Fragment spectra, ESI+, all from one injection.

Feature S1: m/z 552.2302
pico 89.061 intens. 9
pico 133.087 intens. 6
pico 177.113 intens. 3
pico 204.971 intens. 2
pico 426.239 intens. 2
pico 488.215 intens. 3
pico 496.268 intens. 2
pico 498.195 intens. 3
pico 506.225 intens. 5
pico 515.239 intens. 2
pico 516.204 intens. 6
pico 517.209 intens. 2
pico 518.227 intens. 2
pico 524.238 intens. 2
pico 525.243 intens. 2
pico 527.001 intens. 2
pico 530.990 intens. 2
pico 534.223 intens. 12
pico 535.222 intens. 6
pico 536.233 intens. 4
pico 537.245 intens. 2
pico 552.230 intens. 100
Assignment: Mass differences fit H2O to 534.223, CO to 524.238, CH2O2 to 506.225, CH2O2 + H2O to 488.215. Formula: undetermined. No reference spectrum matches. Retention time: 325 s.

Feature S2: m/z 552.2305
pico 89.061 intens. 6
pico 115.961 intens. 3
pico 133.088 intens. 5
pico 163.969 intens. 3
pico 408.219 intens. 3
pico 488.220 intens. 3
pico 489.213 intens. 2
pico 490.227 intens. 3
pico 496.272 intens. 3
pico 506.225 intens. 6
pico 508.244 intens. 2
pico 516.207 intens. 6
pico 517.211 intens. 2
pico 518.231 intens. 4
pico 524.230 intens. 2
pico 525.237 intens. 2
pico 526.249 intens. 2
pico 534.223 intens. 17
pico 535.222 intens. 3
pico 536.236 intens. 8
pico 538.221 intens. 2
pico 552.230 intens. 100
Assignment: Mass differences fit H2O to 534.223, CO2 to 508.244, CH2O2 to 506.225. Candidate ion formulas, none certain: C27H33F3N3O6+, score 0.16. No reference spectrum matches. Retention time: 326 s.

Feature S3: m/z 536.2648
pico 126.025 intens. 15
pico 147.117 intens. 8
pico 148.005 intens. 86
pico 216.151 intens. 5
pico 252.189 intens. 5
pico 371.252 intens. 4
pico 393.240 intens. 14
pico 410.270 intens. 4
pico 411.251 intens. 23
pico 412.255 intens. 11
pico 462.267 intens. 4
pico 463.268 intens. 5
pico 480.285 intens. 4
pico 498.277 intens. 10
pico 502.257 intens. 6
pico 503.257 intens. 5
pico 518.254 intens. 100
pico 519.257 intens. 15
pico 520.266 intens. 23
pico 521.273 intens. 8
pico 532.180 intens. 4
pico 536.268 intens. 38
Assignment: [M+Na]+ of C26H43NO7S; a weak lead is CC(CCC(=O)NCCS(=O)(=O)O)C1CCC2C3C(O)CC4CC(O)CCC4(C)C3CC(=O)C12C or something close to it. Retention time: 326 s.
Assigned peaks: 147.117 C11H15+; 411.251 C24H36NaO4+; 462.267 C24H41NNaO4S+ (loss of C2H2O3); 463.268 C24H40NaO7+ (loss of C2H3NS); 518.254 C26H41NNaO6S+ (loss of H2O); 536.268 C26H43NNaO7S+ precursor

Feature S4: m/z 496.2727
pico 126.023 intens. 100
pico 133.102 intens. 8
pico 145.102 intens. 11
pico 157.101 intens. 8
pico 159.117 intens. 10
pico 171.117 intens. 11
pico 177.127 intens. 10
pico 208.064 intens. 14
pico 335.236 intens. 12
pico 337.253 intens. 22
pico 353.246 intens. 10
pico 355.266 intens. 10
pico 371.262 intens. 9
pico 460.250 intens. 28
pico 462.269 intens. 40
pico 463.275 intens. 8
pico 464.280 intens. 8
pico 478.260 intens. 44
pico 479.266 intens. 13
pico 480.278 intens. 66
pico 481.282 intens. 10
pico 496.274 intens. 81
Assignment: Composition C26H42NO6S+; not identified further. Retention time: 327 s.

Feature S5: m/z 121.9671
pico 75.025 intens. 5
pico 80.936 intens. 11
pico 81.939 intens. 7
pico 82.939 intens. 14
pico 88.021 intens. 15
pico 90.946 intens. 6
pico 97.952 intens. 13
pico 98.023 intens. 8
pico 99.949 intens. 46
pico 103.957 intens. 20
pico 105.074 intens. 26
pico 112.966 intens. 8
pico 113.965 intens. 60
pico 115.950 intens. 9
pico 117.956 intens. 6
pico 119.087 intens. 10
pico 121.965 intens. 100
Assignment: Likely inorganic or metal-containing ion. Retention time: 328 s.

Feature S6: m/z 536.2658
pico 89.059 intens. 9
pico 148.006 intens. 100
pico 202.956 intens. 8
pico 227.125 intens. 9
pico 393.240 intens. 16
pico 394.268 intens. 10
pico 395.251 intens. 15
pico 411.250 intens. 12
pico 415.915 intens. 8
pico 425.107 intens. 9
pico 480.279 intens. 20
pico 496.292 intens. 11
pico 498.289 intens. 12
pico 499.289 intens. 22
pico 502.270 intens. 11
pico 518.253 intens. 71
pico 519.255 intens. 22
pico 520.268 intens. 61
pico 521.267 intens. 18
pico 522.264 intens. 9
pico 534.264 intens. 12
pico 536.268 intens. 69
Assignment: Tentative composition C26H43NNaO7S+. Retention time: 328 s.

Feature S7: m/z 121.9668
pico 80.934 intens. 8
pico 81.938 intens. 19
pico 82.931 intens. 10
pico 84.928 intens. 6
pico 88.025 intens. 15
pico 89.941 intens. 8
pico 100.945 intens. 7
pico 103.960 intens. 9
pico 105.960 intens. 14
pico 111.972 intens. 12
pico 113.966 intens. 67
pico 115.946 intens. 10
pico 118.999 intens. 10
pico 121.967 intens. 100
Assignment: Likely inorganic or metal-containing ion. This scan alone may not settle the call. Retention time: 329 s.

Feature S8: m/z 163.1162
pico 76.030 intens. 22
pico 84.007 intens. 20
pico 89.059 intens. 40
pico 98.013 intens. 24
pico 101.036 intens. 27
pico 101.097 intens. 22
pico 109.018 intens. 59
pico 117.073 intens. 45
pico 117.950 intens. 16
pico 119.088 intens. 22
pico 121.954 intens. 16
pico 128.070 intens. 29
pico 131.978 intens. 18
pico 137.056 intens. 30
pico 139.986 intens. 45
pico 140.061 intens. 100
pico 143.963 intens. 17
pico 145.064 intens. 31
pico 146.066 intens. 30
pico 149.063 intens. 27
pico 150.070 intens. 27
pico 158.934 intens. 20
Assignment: Formula: undetermined. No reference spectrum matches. Retention time: 329 s.

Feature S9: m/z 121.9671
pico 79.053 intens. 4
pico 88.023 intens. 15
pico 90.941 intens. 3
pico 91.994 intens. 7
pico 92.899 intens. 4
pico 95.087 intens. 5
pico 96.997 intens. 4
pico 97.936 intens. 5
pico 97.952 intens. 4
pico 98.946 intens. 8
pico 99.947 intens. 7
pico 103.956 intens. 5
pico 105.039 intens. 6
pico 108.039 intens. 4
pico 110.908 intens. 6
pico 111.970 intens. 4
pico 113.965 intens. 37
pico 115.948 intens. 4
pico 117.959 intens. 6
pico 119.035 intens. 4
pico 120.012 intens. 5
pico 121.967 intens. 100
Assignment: Likely inorganic or metal-containing ion. This scan alone may not settle the call. Retention time: 329 s.

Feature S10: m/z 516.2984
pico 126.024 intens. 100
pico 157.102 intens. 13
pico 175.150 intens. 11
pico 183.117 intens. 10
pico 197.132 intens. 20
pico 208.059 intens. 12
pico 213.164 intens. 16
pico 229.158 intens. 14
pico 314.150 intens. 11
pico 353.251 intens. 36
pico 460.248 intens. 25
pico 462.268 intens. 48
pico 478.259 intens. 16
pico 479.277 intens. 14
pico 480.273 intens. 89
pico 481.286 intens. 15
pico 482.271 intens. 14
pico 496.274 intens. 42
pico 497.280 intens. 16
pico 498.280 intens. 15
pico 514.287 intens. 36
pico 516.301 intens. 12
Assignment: Composition C26H46NO7S+; not identified further. Retention time: 332 s.

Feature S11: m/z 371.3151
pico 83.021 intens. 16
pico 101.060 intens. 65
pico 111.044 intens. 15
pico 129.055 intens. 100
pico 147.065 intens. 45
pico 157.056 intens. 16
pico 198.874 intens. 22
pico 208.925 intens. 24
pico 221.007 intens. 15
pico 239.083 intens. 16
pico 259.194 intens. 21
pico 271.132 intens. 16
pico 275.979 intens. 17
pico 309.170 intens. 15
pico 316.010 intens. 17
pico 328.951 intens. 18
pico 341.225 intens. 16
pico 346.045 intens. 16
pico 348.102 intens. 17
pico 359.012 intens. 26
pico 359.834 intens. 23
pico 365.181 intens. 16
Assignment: Composition C22H43O4+; not identified further. Much of the strong signal is not assigned to this ion. Retention time: 332 s.

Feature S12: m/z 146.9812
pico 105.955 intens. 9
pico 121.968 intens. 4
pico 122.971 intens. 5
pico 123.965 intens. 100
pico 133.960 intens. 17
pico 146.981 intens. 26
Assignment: Likely inorganic or metal-containing ion. Retention time: 334 s.

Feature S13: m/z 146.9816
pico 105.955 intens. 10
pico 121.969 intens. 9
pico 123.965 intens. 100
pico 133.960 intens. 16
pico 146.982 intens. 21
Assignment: Likely inorganic or metal-containing ion. Retention time: 335 s.

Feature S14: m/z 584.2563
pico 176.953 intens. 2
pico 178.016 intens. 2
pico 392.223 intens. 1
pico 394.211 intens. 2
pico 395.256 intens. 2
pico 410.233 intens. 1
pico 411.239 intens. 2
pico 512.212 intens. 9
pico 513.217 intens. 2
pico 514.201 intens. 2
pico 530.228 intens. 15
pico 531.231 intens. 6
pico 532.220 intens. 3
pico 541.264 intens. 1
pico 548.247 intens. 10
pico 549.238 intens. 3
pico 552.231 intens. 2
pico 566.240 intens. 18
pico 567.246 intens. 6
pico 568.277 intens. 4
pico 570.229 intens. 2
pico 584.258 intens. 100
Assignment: C29H36ClFN7O3+; most likely C29H35ClFN7O3 as [M+H]+. No structure assigned. This scan alone may not settle the call. Retention time: 335 s.
Assigned peaks: 394.211 C18H29ClN7O+; 411.239 C23H31N4O3+; 514.201 C26H30ClFN5O3+ (loss of C3H6N2); 530.228 C29H30ClFN7+ (loss of 3 H2O); 532.220 C29H30ClFN6O+•; 549.238 C29H34ClN6O3+ (loss of H2FN); 552.231 C28H32ClFN7O2+ (loss of CH4O); 584.258 C29H36ClFN7O3+ precursor
Possible structures for C29H35ClFN7O3 [M+H]+ (probability): Sunvozertinib, C=CC(=O)Nc1cc(Nc2nccc(Nc3cc(Cl)c(F)cc3C(C)(C)O)n2)c(OC)cc1N1CCC(N(C)C)C1, p=34%; not listed, p=66%

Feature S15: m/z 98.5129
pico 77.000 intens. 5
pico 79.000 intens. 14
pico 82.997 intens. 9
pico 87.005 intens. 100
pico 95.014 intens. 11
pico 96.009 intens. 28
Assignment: Formula: undetermined. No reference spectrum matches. Retention time: 336 s.

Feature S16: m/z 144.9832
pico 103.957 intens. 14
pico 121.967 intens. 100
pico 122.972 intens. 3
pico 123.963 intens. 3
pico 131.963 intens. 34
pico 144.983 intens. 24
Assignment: Likely chromium adduct ion: CrC2H7NO3+. This scan alone may not settle the call. Retention time: 346 s.

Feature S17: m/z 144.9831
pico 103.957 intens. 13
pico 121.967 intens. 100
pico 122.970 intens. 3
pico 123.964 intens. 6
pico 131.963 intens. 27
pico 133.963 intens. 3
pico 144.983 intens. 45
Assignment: Likely chromium adduct ion: CrC2H7NO3+. This scan alone may not settle the call. Retention time: 347 s.

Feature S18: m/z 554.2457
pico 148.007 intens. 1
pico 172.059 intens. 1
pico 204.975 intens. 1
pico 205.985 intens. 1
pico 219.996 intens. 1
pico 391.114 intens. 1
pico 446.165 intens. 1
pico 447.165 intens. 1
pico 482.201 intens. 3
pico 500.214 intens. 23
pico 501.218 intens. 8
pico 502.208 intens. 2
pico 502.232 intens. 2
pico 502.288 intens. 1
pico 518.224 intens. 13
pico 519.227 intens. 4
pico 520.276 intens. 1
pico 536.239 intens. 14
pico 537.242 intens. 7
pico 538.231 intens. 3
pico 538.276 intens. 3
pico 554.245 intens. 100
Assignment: Mass differences fit H2O to 536.239, 3 H2O to 500.214. Formula: undetermined. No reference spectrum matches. Retention time: 347 s.

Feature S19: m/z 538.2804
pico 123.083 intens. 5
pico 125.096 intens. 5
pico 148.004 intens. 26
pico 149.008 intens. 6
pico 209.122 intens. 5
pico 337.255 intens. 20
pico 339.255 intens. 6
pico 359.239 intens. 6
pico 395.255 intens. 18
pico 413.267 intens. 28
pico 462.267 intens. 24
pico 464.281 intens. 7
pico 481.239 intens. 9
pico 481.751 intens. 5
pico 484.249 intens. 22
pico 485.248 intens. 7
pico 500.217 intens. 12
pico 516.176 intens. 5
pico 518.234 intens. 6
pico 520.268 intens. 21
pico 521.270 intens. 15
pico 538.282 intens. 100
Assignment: [M+Na]+ of C26H45NO7S; probably Taurocholic acid, CC(CCC(=O)NCCS(=O)(=O)O)C1CCC2C3C(O)CC4CC(O)CCC4(C)C3CC(O)C12C or a near isomer. Likely class: Steroids and steroid derivatives. Retention time: 347 s.
Assigned peaks: 125.096 C8H13O+; 209.122 C9H21O3S+; 339.255 C20H35O4+; 359.239 C21H36NaOS+; 413.267 C24H38NaO4+; 464.281 C24H43NNaO4S+ (loss of C2H2O3); 538.282 C26H45NNaO7S+ precursor
Possible structures for C26H45NO7S [M+Na]+ (probability): CC(CCC(=O)NCCS(=O)(=O)O)C1CCC2C3(O)CCC4CC(O)CCC4(C)C3CC(O)C12C, p=7%; CC(CCC(=O)NCCS(=O)(=O)O)C1CCC2C3CC(O)C4CC(O)CCC4(C)C3CC(O)C12C, p=4%; Taurocholic acid, CC(CCC(=O)NCCS(=O)(=O)O)C1CCC2C3C(O)CC4CC(O)CCC4(C)C3CC(O)C12C, p=3%; CC(CCC(=O)NCCS(=O)(=O)O)C1CCC2C3C(O)CC4CC(O)CCC4(C)C3(O)CCC12C, p=3%; not listed, p=83%

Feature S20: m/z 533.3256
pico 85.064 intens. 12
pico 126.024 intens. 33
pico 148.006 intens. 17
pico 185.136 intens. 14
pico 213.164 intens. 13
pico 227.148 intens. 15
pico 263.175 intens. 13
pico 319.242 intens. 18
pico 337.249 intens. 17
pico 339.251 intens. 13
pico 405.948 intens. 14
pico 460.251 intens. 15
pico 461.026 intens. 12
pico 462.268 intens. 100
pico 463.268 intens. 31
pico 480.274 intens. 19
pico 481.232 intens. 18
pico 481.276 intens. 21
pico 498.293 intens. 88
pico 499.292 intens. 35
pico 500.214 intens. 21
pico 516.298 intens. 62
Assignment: [M+NH4]+ of C26H45NO7S; probably Taurocholic acid, CC(CCC(=O)NCCS(=O)(=O)O)C1CCC2C3C(O)CC4CC(O)CCC4(C)C3CC(O)C12C or a near isomer. Likely class: Steroids and steroid derivatives. Retention time: 349 s.
Assigned peaks: 85.064 C5H9O+; 126.024 C5H6N2S+•; 148.006 C4H6NO3S+; 185.136 C11H21S+; 213.164 C16H21+; 227.148 C13H23OS+; 263.175 C15H23N2O2+; 337.249 C19H33N2O3+; 339.251 C15H35N2O6+; 460.251 C23H40O7S+•; 462.268 C26H40NO4S+ (loss of H9NO3); 481.276 C25H41N2O5S+ (loss of CH8O2); 498.293 C26H44NO6S+ (loss of H2O + NH3); 516.298 C26H46NO7S+ (loss of NH3)
Possible structures for C26H45NO7S [M+NH4]+ (probability): Taurocholic acid, CC(CCC(=O)NCCS(=O)(=O)O)C1CCC2C3C(O)CC4CC(O)CCC4(C)C3CC(O)C12C, p=46%; CC(CCC(=O)NCCS(=O)(=O)O)C1CCC2C3(O)CCC4CC(O)CCC4(C)C3CC(O)C12C, p=6%; CC(CCC(=O)NCCS(=O)(=O)O)C1CCC2(O)C3C(O)CC4CC(O)CCC4(C)C3CCC12C, p=4%; taurohyocholic acid, CC(CCC(=O)NCCS(=O)(=O)O)C1CCC2C3C(O)C(O)C4CC(O)CCC4(C)C3CCC12C, p=4%; CC(CCC(=O)NCCS(=O)(=O)O)C1CCC2C3CC(O)C4CC(O)CCC4(C)C3CC(O)C12C, p=4%; not listed, p=36%

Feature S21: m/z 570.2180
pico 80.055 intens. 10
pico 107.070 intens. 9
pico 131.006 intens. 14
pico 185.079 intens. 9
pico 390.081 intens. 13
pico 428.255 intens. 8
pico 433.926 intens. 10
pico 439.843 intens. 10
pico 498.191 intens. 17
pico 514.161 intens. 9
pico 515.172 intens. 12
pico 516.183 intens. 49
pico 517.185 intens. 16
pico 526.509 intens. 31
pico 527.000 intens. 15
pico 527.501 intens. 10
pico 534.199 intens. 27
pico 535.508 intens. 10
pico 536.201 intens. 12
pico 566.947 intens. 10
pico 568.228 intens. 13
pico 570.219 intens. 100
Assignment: Mass differences fit 2 H2O to 534.199. Formula: undetermined. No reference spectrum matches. Retention time: 349 s.

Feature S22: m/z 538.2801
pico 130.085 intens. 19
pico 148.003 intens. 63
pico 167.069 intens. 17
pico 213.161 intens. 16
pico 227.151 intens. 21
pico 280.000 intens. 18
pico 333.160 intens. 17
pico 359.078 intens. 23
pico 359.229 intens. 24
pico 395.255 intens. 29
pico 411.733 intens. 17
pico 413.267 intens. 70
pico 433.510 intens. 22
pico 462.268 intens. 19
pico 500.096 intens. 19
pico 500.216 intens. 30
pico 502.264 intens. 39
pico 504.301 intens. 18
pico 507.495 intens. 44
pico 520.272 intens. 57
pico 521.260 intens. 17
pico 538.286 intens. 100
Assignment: Tentative composition C26H45NNaO7S+. Likely class: Steroids and steroid derivatives. Retention time: 349 s.
Assigned peaks: 167.069 C7H12NaO3+; 359.229 C19H35O4S+; 413.267 C24H38NaO4+; 520.272 C26H43NNaO6S+ (loss of H2O); 521.260 C26H42NaO7S+ (loss of NH3); 538.286 C26H45NNaO7S+ precursor

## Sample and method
Organism or sample type: Mus musculus
Acquired on: maXis 4G
Sample metadata: setting: germ-free; material: portal vein blood plasma; extract: methanol; dose: 10x dilution
Dataset: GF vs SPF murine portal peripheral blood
